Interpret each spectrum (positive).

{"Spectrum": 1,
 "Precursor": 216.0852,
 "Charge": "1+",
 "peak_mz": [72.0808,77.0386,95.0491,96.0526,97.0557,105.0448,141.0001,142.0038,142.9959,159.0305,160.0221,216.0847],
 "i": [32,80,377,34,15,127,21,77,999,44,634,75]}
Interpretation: Mass differences fit C4H8 to 160.0221. Low-mass fragments fit 105.0448 C6H5N2+, 95.0491 C6H7O+, 77.0386 C6H5+. Retention time: 775 s. Collision energy 30.

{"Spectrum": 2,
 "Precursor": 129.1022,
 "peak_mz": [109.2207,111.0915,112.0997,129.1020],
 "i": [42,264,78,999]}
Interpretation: Likely formula C6H12N2O ([M+H]+, ion C6H13N2O+). Retention time: 775 s. Collision energy 30.
Assigned peaks: 129.1020 C6H13N2O+ precursor | 111.0915 C6H11N2+

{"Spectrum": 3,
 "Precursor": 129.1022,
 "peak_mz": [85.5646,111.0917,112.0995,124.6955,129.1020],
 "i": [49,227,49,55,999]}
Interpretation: Likely formula C6H12N2O ([M+H]+, ion C6H13N2O+). Retention time: 779 s. Collision energy 30.
Assigned peaks: 129.1020 C6H13N2O+ precursor | 111.0917 C6H11N2+

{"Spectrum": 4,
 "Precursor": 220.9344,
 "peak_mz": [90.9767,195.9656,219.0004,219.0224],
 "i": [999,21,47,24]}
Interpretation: Likely inorganic or metal-containing ion. Retention time: 775 s. Collision energy 30.

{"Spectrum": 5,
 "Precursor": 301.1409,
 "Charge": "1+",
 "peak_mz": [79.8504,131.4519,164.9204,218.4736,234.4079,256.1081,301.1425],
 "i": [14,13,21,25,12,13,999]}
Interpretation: Composition C16H22NaO4+; not identified further. This ion alone may not settle the call. Retention time: 779 s. Collision energy 30.

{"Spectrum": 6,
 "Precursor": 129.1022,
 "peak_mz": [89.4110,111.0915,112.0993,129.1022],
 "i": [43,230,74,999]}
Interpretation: Likely formula C6H12N2O ([M+H]+, ion C6H13N2O+). Retention time: 772 s. Collision energy 30.
Assigned peaks: 129.1022 C6H13N2O+ precursor | 111.0915 C6H11N2+
Candidates for C6H12N2O [M+H]+, with the chance of each: 7% N-(3,4,5,6-tetrahydro-2H-azepin-7-yl)hydroxylamine, ONC1=NCCCCC1 | 7% 1-oxido-4-aza-1-azoniabicyclo[2.2.2]octane, [O-][N+]12CCN(CC1)CC2 | 86% other

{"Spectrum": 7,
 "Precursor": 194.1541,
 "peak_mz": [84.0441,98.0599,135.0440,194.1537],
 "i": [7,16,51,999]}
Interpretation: Composition C12H20NO+; not identified further. A better scan would help confirm this. Retention time: 771 s. Collision energy 30.

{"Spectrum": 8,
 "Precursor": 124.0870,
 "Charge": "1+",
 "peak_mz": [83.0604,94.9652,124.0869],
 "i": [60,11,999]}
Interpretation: Composition C6H10N3+; not identified further. A better scan would help confirm this. Retention time: 772 s. Collision energy 30.
Assigned peaks: 124.0869 C6H10N3+ precursor | 83.0604 C4H7N2+

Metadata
Source: Homo sapiens
Acquired on: Thermo Q Exactive HF hybrid Orbitrap
Time: 6 days
Treatment: fatty acid supplementation
Genotype: HADHA knockout
Method: reversed phase C18, positive mode
Material: iPSC-derived cardiomyocytes
Mass range: lowmz
Title: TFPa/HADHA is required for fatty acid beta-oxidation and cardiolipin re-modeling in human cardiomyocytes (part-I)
